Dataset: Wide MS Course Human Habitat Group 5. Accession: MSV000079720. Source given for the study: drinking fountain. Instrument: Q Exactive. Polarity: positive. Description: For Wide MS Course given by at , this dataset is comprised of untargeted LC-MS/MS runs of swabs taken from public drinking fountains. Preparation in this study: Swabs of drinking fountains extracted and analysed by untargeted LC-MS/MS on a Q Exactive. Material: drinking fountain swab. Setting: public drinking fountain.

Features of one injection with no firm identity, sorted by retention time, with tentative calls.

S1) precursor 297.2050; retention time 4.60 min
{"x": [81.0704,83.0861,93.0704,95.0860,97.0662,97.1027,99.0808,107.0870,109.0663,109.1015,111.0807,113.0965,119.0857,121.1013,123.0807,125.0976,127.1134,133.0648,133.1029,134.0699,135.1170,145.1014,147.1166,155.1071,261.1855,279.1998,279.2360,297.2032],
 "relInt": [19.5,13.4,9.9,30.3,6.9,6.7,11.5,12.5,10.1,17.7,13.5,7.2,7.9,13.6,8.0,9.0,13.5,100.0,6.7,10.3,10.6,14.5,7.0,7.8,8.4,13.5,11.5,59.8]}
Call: Fragments with one fitting formula: 155.1071 C9H15O2+, 147.1166 C11H15+, 135.1170 C10H15+, 123.0807 C8H11O+, 121.1013 C9H13+, 119.0857 C9H11+, 113.0965 C7H13O+, 111.0807 C7H11O+, 109.1015 C8H13+, 99.0808 C6H11O+, 95.0860 C7H11+, 93.0704 C7H9+, 83.0861 C6H11+, 81.0704 C6H9+. Candidate ion formulas, none certain: C17H29O4+ (70% of fragment height). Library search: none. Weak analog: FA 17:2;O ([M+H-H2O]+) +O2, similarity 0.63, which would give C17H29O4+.

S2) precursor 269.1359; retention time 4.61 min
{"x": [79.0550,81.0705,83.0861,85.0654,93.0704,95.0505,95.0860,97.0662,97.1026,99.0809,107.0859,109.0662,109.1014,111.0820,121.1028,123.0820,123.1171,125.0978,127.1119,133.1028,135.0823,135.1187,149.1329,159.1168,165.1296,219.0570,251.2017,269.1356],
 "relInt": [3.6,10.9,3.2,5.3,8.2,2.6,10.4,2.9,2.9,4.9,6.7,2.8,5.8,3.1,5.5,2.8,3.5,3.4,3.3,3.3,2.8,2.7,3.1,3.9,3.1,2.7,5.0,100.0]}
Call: Best ion formula, uncertain: C12H22NaO5+.

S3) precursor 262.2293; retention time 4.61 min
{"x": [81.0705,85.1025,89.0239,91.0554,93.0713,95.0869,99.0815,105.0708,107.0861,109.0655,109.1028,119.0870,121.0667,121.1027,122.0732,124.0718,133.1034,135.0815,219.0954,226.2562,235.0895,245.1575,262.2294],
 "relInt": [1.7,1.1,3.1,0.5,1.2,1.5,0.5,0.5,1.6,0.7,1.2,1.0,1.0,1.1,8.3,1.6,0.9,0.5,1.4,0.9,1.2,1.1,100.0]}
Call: Fragments with one fitting formula: 107.0861 C8H11+, 81.0705 C6H9+. Formula: undetermined. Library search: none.

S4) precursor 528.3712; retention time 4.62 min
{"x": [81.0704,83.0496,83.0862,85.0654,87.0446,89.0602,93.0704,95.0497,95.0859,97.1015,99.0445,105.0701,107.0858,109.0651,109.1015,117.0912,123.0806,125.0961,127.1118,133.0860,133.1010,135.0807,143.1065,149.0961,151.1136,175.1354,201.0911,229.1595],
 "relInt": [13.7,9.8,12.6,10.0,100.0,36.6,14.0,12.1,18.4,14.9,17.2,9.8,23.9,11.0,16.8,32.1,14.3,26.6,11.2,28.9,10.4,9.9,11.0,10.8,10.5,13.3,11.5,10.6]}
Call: Best ion formula, uncertain: C25H54NO10+. This scan alone may not settle the call. (p = 0.57).
Peak assignments: 229.1595 C16H21O+; 201.0911 C13H13O2+; 175.1354 C12H17N+•; 149.0961 C10H13O+; 143.1065 C8H15O2+; 135.0807 C9H11O+; 133.1010 C10H13+; 133.0860 C6H13O3+; 127.1118 C8H15O+; 125.0961 C8H13O+; 123.0806 C8H11O+; 117.0912 C6H13O2+; 109.1015 C8H13+; 109.0651 C7H9O+; 107.0858 C8H11+; 105.0701 C8H9+; 99.0445 C5H7O2+; 97.1015 C7H13+; 95.0859 C7H11+; 95.0497 C6H7O+; 93.0704 C7H9+; 89.0602 C4H9O2+; 87.0446 C4H7O2+; 85.0654 C5H9O+; 83.0862 C6H11+; 83.0496 C5H7O+; 81.0704 C6H9+

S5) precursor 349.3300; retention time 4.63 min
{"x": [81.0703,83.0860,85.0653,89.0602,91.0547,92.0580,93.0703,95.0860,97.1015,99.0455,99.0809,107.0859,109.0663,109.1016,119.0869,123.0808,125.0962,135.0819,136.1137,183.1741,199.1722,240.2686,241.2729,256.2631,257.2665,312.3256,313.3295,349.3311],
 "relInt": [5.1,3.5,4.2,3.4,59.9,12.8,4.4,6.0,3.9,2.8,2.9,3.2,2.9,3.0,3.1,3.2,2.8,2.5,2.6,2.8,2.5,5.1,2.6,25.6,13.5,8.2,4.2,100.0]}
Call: Fragments with one fitting formula: 123.0808 C8H11O+, 107.0859 C8H11+, 97.1015 C7H13+, 95.0860 C7H11+, 93.0703 C7H9+, 91.0547 C7H7+, 89.0602 C4H9O2+, 85.0653 C5H9O+, 83.0860 C6H11+, 81.0703 C6H9+. Often a marker: 91.0547 (benzyl or tropylium); isomers are possible. Formula: undetermined. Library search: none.

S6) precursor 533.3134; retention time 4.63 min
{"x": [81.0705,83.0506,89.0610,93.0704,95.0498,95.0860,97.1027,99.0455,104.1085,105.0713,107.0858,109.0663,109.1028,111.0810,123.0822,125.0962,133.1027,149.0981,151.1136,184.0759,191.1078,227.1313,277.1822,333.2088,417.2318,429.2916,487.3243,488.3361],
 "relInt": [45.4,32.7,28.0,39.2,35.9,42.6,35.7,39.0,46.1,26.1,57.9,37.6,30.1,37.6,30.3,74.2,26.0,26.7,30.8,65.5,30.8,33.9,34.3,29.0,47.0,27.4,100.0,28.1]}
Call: Fragments with one fitting formula: 125.0962 C8H13O+, 111.0810 C7H11O+, 107.0858 C8H11+, 95.0860 C7H11+, 95.0498 C6H7O+, 93.0704 C7H9+, 81.0705 C6H9+. Formula: undetermined. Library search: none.

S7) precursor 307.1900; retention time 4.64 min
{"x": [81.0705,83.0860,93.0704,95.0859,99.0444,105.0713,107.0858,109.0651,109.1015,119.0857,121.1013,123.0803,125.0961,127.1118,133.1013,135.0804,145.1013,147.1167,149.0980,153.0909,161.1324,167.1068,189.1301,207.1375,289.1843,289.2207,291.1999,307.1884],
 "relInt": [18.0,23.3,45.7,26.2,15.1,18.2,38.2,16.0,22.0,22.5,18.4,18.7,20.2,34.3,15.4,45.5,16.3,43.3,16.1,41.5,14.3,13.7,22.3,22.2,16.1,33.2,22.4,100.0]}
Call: Mass differences fit C6H10O4 to 161.1324. Candidate ion formulas, none certain: C18H27O4+ (81% of fragment height). If C18H27O4+: main product ions: 207.1375 C13H19O2+, 167.1068 C10H15O2+, 161.1324 C12H17+, 153.0909 C9H13O2+, 147.1167 C11H15+, 145.1013 C11H13+, 135.0804 C9H11O+, 133.1013 C10H13+, 127.1118 C8H15O+, 125.0961 C8H13O+, 123.0803 C8H11O+, 121.1013 C9H13+, 119.0857 C9H11+, 109.1015 C8H13+, 109.0651 C7H9O+, 107.0858 C8H11+, 99.0444 C5H7O2+, 95.0859 C7H11+, 93.0704 C7H9+, 83.0860 C6H11+, 81.0705 C6H9+. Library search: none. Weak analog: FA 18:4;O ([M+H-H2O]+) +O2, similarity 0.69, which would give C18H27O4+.

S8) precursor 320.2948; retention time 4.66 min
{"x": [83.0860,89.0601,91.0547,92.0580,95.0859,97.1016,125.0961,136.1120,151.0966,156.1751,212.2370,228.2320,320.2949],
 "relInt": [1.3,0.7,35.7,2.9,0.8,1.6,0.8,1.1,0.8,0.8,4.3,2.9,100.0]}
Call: C21H38NO+; most likely C21H38NO as [M]+. No structure assigned. Likely class: Benzene and substituted derivatives. (p = 0.89).
Candidates for C21H38NO [M]+, with the chance of each: benzyl-(12-hydroxydodecyl)-dimethylazanium, C[N+](C)(CCCCCCCCCCCCO)Cc1ccccc1, p=0.30; benzyl-(2-hydroxydodecyl)-dimethylazanium, CCCCCCCCCCC(O)C[N+](C)(C)Cc1ccccc1, p=0.12; benzyl-(11-hydroxydodecyl)-dimethylazanium, CC(O)CCCCCCCCCC[N+](C)(C)Cc1ccccc1, p=0.10; something else, p=0.48
Peak assignments: 320.2949 C21H38NO+ precursor; 228.2320 C14H30NO+ (C7H8 lost); 212.2370 C14H30N+; 97.1016 C7H13+; 91.0547 C7H7+

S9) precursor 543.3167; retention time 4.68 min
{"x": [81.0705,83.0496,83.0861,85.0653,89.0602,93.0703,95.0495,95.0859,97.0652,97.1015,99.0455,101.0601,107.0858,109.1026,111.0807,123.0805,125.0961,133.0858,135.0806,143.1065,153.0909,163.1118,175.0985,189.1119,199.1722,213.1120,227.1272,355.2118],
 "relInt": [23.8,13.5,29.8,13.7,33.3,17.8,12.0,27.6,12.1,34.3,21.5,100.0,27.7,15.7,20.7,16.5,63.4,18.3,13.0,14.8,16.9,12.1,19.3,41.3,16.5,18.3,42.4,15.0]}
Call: Best ion formula, uncertain: C28H47O10+. (p = 0.88).
Peak assignments: 355.2118 C19H31O6+; 227.1272 C12H19O4+; 213.1120 C11H17O4+; 189.1119 C9H17O4+; 163.1118 C11H15O+; 153.0909 C9H13O2+; 143.1065 C8H15O2+; 135.0806 C9H11O+; 133.0858 C6H13O3+; 125.0961 C8H13O+; 123.0805 C8H11O+; 111.0807 C7H11O+; 107.0858 C8H11+; 101.0601 C5H9O2+; 97.1015 C7H13+; 97.0652 C6H9O+; 95.0859 C7H11+; 95.0495 C6H7O+; 93.0703 C7H9+; 89.0602 C4H9O2+; 85.0653 C5H9O+; 83.0861 C6H11+; 83.0496 C5H7O+; 81.0705 C6H9+

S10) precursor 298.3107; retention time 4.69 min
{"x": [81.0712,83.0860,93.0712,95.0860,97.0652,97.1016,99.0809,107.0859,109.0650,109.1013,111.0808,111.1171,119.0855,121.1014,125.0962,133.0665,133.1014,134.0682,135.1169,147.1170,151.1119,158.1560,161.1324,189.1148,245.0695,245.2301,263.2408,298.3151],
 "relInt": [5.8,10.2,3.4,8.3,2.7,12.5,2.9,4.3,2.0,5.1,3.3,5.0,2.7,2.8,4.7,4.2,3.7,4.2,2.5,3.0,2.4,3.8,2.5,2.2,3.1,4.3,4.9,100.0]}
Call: Candidate ion formulas, none certain: C19H40NO+ (62% of fragment height). Top candidate: [M+H]+ of C19H39NO. If C19H40NO+: main product ions: 135.1169 C10H15+, 125.0962 C8H13O+, 121.1014 C9H13+, 111.1171 C8H15+, 111.0808 C7H11O+, 109.1013 C8H13+, 107.0859 C8H11+, 99.0809 C6H11O+, 97.1016 C7H13+, 97.0652 C6H9O+, 95.0860 C7H11+, 83.0860 C6H11+. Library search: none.

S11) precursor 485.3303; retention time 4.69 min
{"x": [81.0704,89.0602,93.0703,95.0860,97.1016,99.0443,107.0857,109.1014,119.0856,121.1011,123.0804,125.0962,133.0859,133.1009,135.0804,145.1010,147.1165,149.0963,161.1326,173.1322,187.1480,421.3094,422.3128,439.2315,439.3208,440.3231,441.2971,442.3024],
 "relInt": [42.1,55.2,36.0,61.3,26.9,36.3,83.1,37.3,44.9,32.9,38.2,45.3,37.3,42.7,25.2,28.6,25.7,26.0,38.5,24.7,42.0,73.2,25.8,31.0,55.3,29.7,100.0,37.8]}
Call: Fragments with one fitting formula: 173.1322 C13H17+, 161.1326 C12H17+, 149.0963 C10H13O+, 147.1165 C11H15+, 145.1010 C11H13+, 135.0804 C9H11O+, 133.1009 C10H13+, 133.0859 C6H13O3+, 125.0962 C8H13O+, 123.0804 C8H11O+, 121.1011 C9H13+, 119.0856 C9H11+, 109.1014 C8H13+, 107.0857 C8H11+, 99.0443 C5H7O2+, 97.1016 C7H13+, 95.0860 C7H11+, 93.0703 C7H9+, 89.0602 C4H9O2+, 81.0704 C6H9+. Often a marker: 133.0859 (polyethylene glycol unit), 89.0602 (polyethylene glycol unit); isomers are possible. Formula: undetermined. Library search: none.

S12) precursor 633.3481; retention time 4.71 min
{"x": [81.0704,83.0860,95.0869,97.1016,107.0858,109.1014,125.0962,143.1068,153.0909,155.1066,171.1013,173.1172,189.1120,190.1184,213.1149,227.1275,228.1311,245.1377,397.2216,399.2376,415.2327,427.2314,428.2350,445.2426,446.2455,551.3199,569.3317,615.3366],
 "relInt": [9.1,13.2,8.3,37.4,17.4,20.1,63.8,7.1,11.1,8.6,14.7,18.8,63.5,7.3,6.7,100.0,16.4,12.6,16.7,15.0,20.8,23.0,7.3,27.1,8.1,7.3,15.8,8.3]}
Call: Best ion formula, uncertain: C31H53O13+. Another ion of the same compound would help confirm this. (p = 0.86).
Peak assignments: 615.3366 C31H51O12+ (H2O lost); 569.3317 C30H49O10+ (CH2O2 + H2O lost); 551.3199 C30H47O9+ (CH6O4 lost); 445.2426 C22H37O9+; 427.2314 C22H35O8+; 415.2327 C21H35O8+; 399.2376 C21H35O7+; 397.2216 C21H33O7+; 245.1377 C12H21O5+; 227.1275 C12H19O4+; 189.1120 C9H17O4+; 173.1172 C9H17O3+; 171.1013 C9H15O3+; 155.1066 C9H15O2+; 153.0909 C9H13O2+; 143.1068 C8H15O2+; 125.0962 C8H13O+; 109.1014 C8H13+; 107.0858 C8H11+; 97.1016 C7H13+; 83.0860 C6H11+; 81.0704 C6H9+

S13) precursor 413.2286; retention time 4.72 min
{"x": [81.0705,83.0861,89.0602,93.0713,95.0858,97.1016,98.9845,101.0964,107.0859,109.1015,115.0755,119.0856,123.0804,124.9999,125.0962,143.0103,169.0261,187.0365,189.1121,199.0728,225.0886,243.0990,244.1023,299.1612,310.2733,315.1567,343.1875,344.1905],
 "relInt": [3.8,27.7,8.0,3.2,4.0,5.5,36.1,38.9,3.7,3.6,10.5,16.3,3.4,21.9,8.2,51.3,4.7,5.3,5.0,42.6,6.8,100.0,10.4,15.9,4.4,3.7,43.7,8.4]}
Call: C18H38O8P+; most likely C18H37O8P as [M+H]+. No structure assigned. Likely class: Organic phosphoric acids and derivatives. (p = 0.86).
Candidates for C18H37O8P [M+H]+, with the chance of each: bis(2-butoxyethyl) 2-(4-oxobutoxy)ethyl phosphate, CCCCOCCOP(=O)(OCCOCCCC)OCCOCCCC=O, p=0.07; CCCCOCCOP(=O)(OCCOCCCC)OCCOCCC(C)=O (in silico), p=0.07; something else, p=0.86
Peak assignments: 343.1875 C14H32O7P+ (C4H6O lost); 299.1612 C12H28O6P+; 243.0990 C8H20O6P+; 225.0886 C8H18O5P+; 199.0728 C6H16O5P+; 189.1121 C9H17O4+; 187.0365 C4H12O6P+; 169.0261 C4H10O5P+; 143.0103 C2H8O5P+; 125.0962 C8H13O+; 124.9999 C2H6O4P+; 119.0856 C9H11+; 115.0755 C6H11O2+; 101.0964 C6H13O+; 98.9845 H4O4P+; 97.1016 C7H13+; 95.0858 C7H11+; 89.0602 C4H9O2+; 83.0861 C6H11+

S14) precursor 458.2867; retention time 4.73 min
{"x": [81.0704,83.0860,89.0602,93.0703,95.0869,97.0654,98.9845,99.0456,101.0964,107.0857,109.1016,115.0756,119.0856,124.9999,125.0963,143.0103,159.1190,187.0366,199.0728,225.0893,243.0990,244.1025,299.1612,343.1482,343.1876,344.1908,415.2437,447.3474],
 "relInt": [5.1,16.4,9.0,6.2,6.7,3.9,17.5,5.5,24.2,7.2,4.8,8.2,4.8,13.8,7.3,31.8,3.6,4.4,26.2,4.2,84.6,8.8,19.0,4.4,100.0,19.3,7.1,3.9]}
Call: Fragments with one fitting formula: 125.0963 C8H13O+, 115.0756 C6H11O2+, 107.0857 C8H11+, 101.0964 C6H13O+, 93.0703 C7H9+, 89.0602 C4H9O2+, 83.0860 C6H11+, 81.0704 C6H9+. Candidate ion formulas, none certain: C20H45NO8P+ (89% of fragment height). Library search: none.

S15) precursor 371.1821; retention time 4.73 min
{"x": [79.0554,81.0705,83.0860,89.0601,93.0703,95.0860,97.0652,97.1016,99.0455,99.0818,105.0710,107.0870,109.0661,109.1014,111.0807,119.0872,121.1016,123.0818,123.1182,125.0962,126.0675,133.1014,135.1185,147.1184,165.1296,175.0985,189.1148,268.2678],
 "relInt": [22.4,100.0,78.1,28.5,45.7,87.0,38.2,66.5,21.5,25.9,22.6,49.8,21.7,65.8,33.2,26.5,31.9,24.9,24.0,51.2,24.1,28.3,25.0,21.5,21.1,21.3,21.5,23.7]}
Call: Best ion formula, uncertain: C20H28NaO5+. (p = 0.59).
Peak assignments: 133.1014 C10H13+; 125.0962 C8H13O+; 121.1016 C9H13+; 111.0807 C7H11O+; 109.1014 C8H13+; 97.1016 C7H13+; 97.0652 C6H9O+; 95.0860 C7H11+; 93.0703 C7H9+; 83.0860 C6H11+; 81.0705 C6H9+

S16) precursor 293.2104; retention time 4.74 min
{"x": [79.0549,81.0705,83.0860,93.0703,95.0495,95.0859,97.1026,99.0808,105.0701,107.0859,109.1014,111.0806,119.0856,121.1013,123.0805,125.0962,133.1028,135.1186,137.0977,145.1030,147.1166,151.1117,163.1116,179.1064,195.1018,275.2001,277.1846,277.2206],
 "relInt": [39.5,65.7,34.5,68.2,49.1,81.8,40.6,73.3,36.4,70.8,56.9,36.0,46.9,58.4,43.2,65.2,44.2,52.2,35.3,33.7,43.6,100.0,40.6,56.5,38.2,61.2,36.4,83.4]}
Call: Mass differences fit H2O to 275.2001. Fragments with one fitting formula: 163.1116 C11H15O+, 151.1117 C10H15O+, 147.1166 C11H15+, 125.0962 C8H13O+, 123.0805 C8H11O+, 121.1013 C9H13+, 119.0856 C9H11+, 111.0806 C7H11O+, 109.1014 C8H13+, 107.0859 C8H11+, 105.0701 C8H9+, 99.0808 C6H11O+, 95.0859 C7H11+, 95.0495 C6H7O+, 93.0703 C7H9+, 83.0860 C6H11+, 81.0705 C6H9+, 79.0549 C6H7+. Formula: undetermined. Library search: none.

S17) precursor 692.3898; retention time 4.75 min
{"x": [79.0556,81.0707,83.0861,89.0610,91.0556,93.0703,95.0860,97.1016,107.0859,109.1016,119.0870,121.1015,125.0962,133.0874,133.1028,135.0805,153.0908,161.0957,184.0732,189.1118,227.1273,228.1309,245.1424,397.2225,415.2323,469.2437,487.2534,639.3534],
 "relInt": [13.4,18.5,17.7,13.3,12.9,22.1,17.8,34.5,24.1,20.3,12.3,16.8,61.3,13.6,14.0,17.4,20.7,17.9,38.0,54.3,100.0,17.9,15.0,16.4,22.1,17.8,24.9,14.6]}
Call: Fragments with one fitting formula: 135.0805 C9H11O+, 125.0962 C8H13O+, 121.1015 C9H13+, 109.1016 C8H13+, 107.0859 C8H11+, 97.1016 C7H13+, 95.0860 C7H11+, 93.0703 C7H9+, 83.0861 C6H11+. Formula: undetermined. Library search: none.

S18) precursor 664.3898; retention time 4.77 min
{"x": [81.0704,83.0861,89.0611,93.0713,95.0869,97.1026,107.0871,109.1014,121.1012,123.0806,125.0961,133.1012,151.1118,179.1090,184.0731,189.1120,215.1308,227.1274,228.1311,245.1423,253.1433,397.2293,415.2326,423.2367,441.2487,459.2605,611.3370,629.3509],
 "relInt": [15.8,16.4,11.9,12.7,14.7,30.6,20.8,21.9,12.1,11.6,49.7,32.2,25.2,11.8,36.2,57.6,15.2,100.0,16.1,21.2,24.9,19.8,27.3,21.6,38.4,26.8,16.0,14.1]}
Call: Fragments with one fitting formula: 151.1118 C10H15O+, 133.1012 C10H13+, 125.0961 C8H13O+, 123.0806 C8H11O+, 121.1012 C9H13+, 109.1014 C8H13+, 83.0861 C6H11+, 81.0704 C6H9+. Formula: undetermined. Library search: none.

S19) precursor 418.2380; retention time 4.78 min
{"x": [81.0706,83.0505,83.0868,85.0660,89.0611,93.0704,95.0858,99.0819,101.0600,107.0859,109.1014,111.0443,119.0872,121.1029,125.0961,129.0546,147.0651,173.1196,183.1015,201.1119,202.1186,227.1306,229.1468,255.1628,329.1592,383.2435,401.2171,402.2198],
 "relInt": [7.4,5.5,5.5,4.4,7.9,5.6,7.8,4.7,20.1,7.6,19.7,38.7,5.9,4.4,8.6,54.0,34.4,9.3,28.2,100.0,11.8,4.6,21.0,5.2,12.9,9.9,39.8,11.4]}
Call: Fragments with one fitting formula: 129.0546 C6H9O3+, 125.0961 C8H13O+, 111.0443 C6H7O2+, 109.1014 C8H13+, 107.0859 C8H11+, 101.0600 C5H9O2+, 95.0858 C7H11+, 93.0704 C7H9+, 81.0706 C6H9+. Formula: undetermined. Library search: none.
